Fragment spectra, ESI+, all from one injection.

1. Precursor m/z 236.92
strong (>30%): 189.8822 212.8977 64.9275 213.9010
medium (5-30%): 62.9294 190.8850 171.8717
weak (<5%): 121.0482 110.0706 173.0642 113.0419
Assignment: Likely inorganic or metal-containing ion. (p = 0.80). Retention time: 7.3 min.

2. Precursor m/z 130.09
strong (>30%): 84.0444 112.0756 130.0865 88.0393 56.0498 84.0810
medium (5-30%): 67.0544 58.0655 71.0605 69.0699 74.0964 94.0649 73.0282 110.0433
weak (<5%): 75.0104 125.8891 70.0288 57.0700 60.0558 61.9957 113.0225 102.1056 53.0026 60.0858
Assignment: Unassigned. Retention time: 7.3 min.

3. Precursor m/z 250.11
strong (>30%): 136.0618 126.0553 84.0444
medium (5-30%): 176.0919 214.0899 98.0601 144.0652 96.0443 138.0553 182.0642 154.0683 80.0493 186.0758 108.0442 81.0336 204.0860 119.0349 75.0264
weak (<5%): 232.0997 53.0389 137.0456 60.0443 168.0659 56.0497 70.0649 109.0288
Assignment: Low-mass fragments fit 144.0652 C6H10NO3+, 119.0349 C5H3N4+, 98.0601 C5H8NO+, 84.0444 C4H6NO+, 80.0493 C5H6N+. Retention time: 7.3 min.

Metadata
Organism: Homo sapiens
MS platform: Q Exactive
Study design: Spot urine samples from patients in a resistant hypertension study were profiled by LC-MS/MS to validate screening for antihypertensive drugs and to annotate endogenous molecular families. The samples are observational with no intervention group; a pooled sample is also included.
Material: urine
Method: pHILIC, Q Exactive, positive mode MS/MS
Clinical group: resistant hypertension patients
Extract: chloroform/methanol/water (1:3:1)
Smoking: NonSmoker
Dataset: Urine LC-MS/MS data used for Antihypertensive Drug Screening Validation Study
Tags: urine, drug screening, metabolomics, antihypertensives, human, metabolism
